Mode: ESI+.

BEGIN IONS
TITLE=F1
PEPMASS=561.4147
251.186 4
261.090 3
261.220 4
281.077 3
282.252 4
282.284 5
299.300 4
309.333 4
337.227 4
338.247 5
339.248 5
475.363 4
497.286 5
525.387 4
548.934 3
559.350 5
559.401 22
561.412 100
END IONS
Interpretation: Tentative composition C32H58NaO6+. This scan alone may not settle the call. Eluted at 321 s.

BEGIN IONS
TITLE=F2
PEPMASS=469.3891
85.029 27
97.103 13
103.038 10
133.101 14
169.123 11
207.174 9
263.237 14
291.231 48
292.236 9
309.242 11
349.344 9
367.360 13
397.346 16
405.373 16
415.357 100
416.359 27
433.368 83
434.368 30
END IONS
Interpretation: Tentative composition C28H53O5+. Eluted at 326 s.
Peak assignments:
  m/z 433.368 C28H49O3+ (2 H2O lost)
  m/z 415.357 C28H47O2+ (3 H2O lost)
  m/z 405.373 C27H49O2+ (CH2O2 + H2O lost)
  m/z 397.346 C28H45O+ (H8O4 lost)
  m/z 349.344 C24H45O+
  m/z 309.242 C19H33O3+
  m/z 263.237 C18H31O+
  m/z 207.174 C14H23O+
  m/z 169.123 C10H17O2+
  m/z 133.101 C10H13+
  m/z 103.038 C4H7O3+
  m/z 85.029 C4H5O2+

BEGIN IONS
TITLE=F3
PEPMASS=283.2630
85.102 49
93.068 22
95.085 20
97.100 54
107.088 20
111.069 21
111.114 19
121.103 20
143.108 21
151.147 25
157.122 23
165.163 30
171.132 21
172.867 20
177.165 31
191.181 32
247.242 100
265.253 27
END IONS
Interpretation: The ion is C18H35O2+. Some main peaks are unassigned, so the spectrum may be mixed. Eluted at 331 s.

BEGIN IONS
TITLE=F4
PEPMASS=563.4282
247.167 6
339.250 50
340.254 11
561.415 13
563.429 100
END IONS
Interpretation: Tentative composition C32H60NaO6+. Eluted at 328 s.

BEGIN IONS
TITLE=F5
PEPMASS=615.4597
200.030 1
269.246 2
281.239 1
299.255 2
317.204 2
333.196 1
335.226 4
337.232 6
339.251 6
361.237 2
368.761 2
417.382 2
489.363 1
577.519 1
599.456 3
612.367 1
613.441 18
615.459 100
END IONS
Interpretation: Tentative composition C36H64NaO6+. This scan alone may not settle the call. Eluted at 334 s.

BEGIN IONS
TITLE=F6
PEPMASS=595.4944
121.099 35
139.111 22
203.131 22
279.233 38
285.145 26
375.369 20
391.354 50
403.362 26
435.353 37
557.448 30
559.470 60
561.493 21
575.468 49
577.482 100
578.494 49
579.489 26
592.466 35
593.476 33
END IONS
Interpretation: Tentative composition C36H67O6+. Eluted at 340 s.

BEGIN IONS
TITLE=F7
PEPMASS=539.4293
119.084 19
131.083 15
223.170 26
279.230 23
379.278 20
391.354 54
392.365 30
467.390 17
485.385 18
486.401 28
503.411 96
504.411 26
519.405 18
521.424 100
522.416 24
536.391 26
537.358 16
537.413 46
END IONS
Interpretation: Tentative composition C32H59O6+. This scan alone may not settle the call. Eluted at 321 s.
Peak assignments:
  m/z 503.411 C32H55O4+ (2 H2O lost)
  m/z 485.385 C28H53O6+ (C4H6 lost)
  m/z 467.390 C32H51O2+ (H8O4 lost)
  m/z 391.354 C26H47O2+
  m/z 279.230 C18H31O2+
  m/z 223.170 C14H23O2+
  m/z 119.084 C9H11+

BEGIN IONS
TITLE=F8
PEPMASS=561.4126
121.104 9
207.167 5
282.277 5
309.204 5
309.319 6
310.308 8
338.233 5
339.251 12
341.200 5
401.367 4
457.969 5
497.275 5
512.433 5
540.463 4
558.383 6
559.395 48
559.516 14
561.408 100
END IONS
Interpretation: Tentative composition C32H58NaO6+. This scan alone may not settle the call. Eluted at 322 s.

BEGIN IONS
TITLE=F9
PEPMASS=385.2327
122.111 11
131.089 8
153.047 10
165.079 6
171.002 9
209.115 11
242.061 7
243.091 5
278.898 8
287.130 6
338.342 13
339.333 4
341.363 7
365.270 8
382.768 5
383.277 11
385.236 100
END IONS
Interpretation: Tentative composition C22H34NaO4+. This ion alone may not settle the call. Eluted at 337 s.

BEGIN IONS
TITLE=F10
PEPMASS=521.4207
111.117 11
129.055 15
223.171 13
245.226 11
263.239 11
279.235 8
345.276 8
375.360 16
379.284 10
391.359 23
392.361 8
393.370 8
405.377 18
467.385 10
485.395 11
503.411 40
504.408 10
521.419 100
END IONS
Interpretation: Tentative composition C32H57O5+. This scan alone may not settle the call. Eluted at 325 s.
Peak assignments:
  m/z 521.419 precursor
  m/z 503.411 C32H55O4+ (H2O lost)
  m/z 485.395 C32H53O3+ (2 H2O lost)
  m/z 467.385 C32H51O2+ (3 H2O lost)
  m/z 393.370 C26H49O2+
  m/z 391.359 C26H47O2+
  m/z 379.284 C23H39O4+
  m/z 375.360 C26H47O+
  m/z 345.276 C23H37O2+
  m/z 245.226 C18H29+
  m/z 129.055 C6H9O3+
  m/z 111.117 C8H15+

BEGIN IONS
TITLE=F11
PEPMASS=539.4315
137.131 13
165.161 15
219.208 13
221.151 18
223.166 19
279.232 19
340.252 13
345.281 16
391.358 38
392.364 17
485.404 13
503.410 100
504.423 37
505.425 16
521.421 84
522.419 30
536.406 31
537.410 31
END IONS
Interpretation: Tentative composition C32H59O6+. This scan alone may not settle the call. Eluted at 320 s.
Peak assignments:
  m/z 521.421 C32H57O5+ (H2O lost)
  m/z 503.410 C32H55O4+ (2 H2O lost)
  m/z 391.358 C26H47O2+
  m/z 279.232 C18H31O2+
  m/z 223.166 C14H23O2+
  m/z 221.151 C14H21O2+
  m/z 219.208 C16H27+
  m/z 137.131 C10H17+

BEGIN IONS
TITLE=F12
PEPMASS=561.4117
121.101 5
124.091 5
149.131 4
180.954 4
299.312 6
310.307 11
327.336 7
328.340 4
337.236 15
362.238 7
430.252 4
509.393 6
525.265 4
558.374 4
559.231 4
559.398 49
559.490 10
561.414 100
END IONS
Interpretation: Tentative composition C32H58NaO6+. This scan alone may not settle the call. Eluted at 320 s.

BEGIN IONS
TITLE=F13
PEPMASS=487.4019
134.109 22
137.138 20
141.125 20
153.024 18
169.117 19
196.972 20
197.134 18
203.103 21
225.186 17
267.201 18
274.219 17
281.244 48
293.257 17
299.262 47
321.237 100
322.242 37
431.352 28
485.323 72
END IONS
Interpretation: Tentative composition C28H55O6+. This scan alone may not settle the call. Some main peaks are unassigned, so the spectrum may be mixed. Eluted at 319 s.

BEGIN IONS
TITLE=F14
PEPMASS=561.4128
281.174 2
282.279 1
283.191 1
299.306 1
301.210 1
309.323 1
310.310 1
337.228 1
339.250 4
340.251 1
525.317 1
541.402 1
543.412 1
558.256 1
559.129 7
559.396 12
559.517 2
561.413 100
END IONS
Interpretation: Tentative composition C32H58NaO6+. This scan alone may not settle the call. Eluted at 325 s.

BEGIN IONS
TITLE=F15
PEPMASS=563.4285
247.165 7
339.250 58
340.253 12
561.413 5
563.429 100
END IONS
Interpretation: Tentative composition C32H60NaO6+. Eluted at 329 s.
Peak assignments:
  m/z 563.429 precursor
  m/z 247.165 C14H24NaO2+

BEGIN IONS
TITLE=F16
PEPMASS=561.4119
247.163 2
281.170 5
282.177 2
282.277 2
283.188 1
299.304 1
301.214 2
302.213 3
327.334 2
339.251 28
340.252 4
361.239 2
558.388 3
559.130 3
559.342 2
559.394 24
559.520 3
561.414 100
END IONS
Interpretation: Tentative composition C32H58NaO6+. This scan alone may not settle the call. Eluted at 327 s.

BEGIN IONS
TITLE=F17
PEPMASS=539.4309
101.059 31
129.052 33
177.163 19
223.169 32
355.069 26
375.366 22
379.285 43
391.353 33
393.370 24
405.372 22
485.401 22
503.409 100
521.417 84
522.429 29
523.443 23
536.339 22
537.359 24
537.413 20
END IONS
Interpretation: Tentative composition C32H59O6+. Eluted at 325 s.
Peak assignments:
  m/z 521.417 C32H57O5+ (H2O lost)
  m/z 503.409 C32H55O4+ (2 H2O lost)
  m/z 485.401 C32H53O3+ (3 H2O lost)
  m/z 405.372 C27H49O2+
  m/z 393.370 C26H49O2+
  m/z 391.353 C26H47O2+
  m/z 379.285 C23H39O4+
  m/z 223.169 C14H23O2+
  m/z 177.163 C13H21+
  m/z 129.052 C6H9O3+
  m/z 101.059 C5H9O2+

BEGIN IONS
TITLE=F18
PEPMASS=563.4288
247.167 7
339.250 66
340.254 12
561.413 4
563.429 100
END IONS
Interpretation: Tentative composition C32H60NaO6+. Eluted at 329 s.

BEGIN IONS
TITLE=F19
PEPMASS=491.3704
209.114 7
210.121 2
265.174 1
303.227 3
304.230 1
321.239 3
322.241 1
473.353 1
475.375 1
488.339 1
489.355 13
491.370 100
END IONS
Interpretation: C28H52NaO5+; most likely C28H52O5 as [M+Na]+. No structure assigned. Eluted at 327 s.
Peak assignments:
  m/z 491.370 precursor
  m/z 473.353 C28H50NaO4+ (H2O lost)
  m/z 303.227 C18H32NaO2+
  m/z 265.174 C14H26NaO3+
  m/z 209.114 C10H18NaO3+

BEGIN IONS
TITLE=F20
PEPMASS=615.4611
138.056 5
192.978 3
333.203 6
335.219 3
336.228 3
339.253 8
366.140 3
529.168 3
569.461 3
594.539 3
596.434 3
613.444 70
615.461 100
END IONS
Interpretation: Tentative composition C36H64NaO6+. This scan alone may not settle the call. Eluted at 331 s.

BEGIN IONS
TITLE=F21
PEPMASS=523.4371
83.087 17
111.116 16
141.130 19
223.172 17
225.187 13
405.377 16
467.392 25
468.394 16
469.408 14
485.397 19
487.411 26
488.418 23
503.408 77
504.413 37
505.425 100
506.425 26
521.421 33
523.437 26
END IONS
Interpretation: Tentative composition C32H59O5+. This scan alone may not settle the call. Eluted at 339 s.

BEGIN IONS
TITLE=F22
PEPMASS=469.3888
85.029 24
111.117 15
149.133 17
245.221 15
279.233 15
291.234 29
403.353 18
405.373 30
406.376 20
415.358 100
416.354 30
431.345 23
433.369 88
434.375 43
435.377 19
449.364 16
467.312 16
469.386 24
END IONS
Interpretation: Tentative composition C28H53O5+. Eluted at 323 s.
Peak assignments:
  m/z 469.386 precursor
  m/z 433.369 C28H49O3+ (2 H2O lost)
  m/z 415.358 C28H47O2+ (3 H2O lost)
  m/z 405.373 C27H49O2+ (CH2O2 + H2O lost)
  m/z 403.353 C27H47O2+ (CH6O3 lost)
  m/z 279.233 C18H31O2+
  m/z 149.133 C11H17+
  m/z 111.117 C8H15+
  m/z 85.029 C4H5O2+

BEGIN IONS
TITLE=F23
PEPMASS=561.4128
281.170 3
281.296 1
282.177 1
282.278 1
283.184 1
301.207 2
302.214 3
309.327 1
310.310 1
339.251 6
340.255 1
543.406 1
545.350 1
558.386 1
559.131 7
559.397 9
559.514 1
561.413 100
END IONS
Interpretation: Tentative composition C32H58NaO6+. This scan alone may not settle the call. Eluted at 326 s.

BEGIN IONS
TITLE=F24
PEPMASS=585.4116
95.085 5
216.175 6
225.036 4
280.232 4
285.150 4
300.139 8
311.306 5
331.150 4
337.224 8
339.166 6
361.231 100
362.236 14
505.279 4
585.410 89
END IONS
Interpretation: Tentative composition C34H58NaO6+. This ion alone may not settle the call. Eluted at 328 s.
Peak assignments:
  m/z 585.410 precursor
  m/z 361.231 C20H34NaO4+
  m/z 331.150 C17H24NaO5+
  m/z 285.150 C18H21O3+
  m/z 95.085 C7H11+

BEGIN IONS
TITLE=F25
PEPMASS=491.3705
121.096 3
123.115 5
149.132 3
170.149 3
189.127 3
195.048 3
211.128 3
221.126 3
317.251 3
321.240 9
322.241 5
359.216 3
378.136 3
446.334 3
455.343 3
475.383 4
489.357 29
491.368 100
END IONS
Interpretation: Tentative composition C30H51O5+. This scan alone may not settle the call. Eluted at 324 s.

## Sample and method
Source: Homo sapiens
Mass spectrometer: maXis
Data set: DrugMetabolism
